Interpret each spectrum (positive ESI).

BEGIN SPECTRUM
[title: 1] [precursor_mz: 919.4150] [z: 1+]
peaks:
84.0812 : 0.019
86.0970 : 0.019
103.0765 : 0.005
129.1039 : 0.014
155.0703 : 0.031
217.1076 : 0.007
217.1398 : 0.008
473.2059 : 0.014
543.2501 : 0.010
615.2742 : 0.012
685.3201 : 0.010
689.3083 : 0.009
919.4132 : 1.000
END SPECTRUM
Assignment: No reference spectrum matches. Formula: undetermined. Low-mass fragments fit 103.0765 C5H11O2+, 86.0970 C5H12N+, 84.0812 C5H10N+. Possible markers: 86.0970 (leucine or isoleucine immonium), 84.0812 (lysine or pipecolate immonium). RT 5.2 min.

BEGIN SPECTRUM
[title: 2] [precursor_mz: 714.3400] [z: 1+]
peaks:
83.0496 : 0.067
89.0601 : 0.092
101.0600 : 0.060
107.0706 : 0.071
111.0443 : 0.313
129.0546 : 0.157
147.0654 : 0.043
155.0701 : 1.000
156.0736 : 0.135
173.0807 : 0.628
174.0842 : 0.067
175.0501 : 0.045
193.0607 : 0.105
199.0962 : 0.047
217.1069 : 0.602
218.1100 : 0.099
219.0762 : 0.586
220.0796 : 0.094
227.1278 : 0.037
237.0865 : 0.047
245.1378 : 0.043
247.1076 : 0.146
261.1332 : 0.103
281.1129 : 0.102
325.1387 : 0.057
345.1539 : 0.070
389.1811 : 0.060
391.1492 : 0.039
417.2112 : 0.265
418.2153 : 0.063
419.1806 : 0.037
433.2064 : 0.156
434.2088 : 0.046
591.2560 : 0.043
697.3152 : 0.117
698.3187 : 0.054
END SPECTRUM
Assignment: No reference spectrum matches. Formula: undetermined. Neutral losses: NH3 to 697.3152. Low-mass fragments fit 107.0706 C4H11O3+, 89.0601 C4H9O2+. RT 5.2 min.

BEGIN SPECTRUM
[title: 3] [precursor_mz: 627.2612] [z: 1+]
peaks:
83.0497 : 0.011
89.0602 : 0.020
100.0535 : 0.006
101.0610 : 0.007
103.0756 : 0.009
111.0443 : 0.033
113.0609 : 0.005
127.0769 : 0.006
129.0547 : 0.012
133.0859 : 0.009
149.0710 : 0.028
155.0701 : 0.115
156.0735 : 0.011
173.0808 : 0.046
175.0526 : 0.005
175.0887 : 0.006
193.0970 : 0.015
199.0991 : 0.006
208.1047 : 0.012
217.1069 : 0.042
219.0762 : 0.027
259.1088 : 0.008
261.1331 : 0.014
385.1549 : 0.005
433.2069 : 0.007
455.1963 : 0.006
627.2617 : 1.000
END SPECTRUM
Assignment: Best ion formula, uncertain: C28H44NaO14+. Another ion of the same compound would help confirm this. RT 5.2 min.
Assigned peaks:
627.2617 C28H44NaO14+ precursor
217.1069 C10H17O5+
129.0547 C6H9O3+
113.0609 C6H9O2+
111.0443 C6H7O2+
103.0756 C5H11O2+
101.0610 C5H9O2+
89.0602 C4H9O2+
83.0497 C5H7O+

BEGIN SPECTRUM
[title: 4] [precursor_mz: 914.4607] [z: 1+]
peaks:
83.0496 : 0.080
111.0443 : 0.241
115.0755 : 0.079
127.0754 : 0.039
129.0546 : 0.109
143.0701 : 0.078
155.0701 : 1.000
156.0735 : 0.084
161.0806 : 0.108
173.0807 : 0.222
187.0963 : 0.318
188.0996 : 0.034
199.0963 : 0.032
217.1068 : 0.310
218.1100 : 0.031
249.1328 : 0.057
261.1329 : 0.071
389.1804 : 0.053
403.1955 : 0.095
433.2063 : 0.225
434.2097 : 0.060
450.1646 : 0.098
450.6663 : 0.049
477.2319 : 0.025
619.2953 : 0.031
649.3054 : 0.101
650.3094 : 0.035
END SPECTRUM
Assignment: Likely formula C41H68O21 ([M+NH4]+, ion C41H72NO21+). RT 5.2 min.
Assigned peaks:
649.3054 C30H49O15+
450.1646 C18H28NO12+
433.2063 C20H33O10+
403.1955 C19H31O9+
389.1804 C18H29O9+
261.1329 C12H21O6+
249.1328 C11H21O6+
217.1068 C10H17O5+
187.0963 C9H15O4+
161.0806 C7H13O4+
143.0701 C7H11O3+
129.0546 C6H9O3+
115.0755 C6H11O2+
111.0443 C6H7O2+
83.0496 C5H7O+

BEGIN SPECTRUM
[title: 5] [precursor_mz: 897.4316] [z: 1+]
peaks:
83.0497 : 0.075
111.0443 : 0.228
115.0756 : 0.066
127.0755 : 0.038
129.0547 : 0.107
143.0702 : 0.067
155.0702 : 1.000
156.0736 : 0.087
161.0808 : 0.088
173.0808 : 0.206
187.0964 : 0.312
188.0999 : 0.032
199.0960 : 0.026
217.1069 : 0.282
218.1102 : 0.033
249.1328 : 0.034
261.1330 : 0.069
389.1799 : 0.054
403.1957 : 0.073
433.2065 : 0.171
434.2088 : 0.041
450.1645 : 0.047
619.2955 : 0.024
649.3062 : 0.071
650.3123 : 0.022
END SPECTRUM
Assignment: Best ion formula, uncertain: C41H69O21+. Another ion of the same compound would help confirm this. RT 5.3 min.
Assigned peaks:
649.3062 C30H49O15+
433.2065 C20H33O10+
403.1957 C19H31O9+
389.1799 C18H29O9+
261.1330 C12H21O6+
217.1069 C10H17O5+
187.0964 C9H15O4+
161.0808 C7H13O4+
143.0702 C7H11O3+
129.0547 C6H9O3+
115.0756 C6H11O2+
111.0443 C6H7O2+
83.0497 C5H7O+

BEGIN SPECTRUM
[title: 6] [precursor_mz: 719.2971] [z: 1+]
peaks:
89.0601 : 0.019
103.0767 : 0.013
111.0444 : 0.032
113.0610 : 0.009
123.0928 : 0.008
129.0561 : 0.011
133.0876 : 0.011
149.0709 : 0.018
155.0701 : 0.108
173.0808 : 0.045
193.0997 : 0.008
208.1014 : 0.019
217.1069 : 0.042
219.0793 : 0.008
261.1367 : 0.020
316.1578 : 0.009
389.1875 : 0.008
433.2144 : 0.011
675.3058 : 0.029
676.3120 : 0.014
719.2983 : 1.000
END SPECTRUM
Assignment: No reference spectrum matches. Formula: undetermined. Neutral losses: CO2 to 675.3058. Low-mass fragments fit 123.0928 C7H11N2+, 113.0610 C6H9O2+, 103.0767 C5H11O2+, 89.0601 C4H9O2+. Possible markers: 89.0601 (polyethylene glycol unit). RT 5.2 min.

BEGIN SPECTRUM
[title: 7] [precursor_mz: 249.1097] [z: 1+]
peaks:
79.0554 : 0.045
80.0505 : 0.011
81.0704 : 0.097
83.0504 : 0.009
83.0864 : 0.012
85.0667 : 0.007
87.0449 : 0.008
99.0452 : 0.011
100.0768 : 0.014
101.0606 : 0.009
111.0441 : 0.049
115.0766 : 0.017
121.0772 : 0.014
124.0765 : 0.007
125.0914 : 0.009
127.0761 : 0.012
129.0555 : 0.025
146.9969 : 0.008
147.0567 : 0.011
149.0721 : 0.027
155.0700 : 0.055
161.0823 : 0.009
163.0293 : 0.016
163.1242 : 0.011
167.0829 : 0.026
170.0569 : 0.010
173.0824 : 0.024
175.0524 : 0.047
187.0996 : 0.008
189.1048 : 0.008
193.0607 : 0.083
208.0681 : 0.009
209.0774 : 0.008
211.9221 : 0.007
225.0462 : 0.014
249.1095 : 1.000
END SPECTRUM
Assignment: Likely formula C12H18O4 ([M+Na]+, ion C12H18NaO4+). RT 5.3 min.
Assigned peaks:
249.1095 C12H18NaO4+ precursor
170.0569 C8H10O4+•
161.0823 C7H13O4+
129.0555 C6H9O3+
127.0761 C7H11O2+
115.0766 C6H11O2+
111.0441 C6H7O2+
101.0606 C5H9O2+
99.0452 C5H7O2+
87.0449 C4H7O2+
83.0864 C6H11+
83.0504 C5H7O+
81.0704 C6H9+
79.0554 C6H7+

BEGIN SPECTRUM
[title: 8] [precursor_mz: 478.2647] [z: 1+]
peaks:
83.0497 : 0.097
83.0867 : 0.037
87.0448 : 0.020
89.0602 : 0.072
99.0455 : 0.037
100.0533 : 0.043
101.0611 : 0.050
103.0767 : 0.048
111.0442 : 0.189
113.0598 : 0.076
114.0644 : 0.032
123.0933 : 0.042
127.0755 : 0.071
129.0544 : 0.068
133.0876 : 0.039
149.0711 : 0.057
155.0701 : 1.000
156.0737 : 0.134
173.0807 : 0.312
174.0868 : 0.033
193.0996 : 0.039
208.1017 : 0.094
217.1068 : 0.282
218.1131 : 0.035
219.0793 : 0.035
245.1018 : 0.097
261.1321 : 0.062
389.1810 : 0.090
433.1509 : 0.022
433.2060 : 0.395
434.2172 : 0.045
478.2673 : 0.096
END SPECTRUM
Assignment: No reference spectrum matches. Formula: undetermined. Neutral losses: C2H7N to 433.2060. Low-mass fragments fit 101.0611 C5H9O2+, 89.0602 C4H9O2+. RT 5.2 min.

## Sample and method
Species: Homo sapiens
Mass spectrometer: Q Exactive
Preparation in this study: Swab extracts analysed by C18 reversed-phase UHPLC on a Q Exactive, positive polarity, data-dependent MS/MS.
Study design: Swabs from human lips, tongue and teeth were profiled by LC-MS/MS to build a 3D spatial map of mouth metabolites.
Method: C18 RP-UHPLC, Q Exactive, positive mode
Material: mouth swab
Dataset: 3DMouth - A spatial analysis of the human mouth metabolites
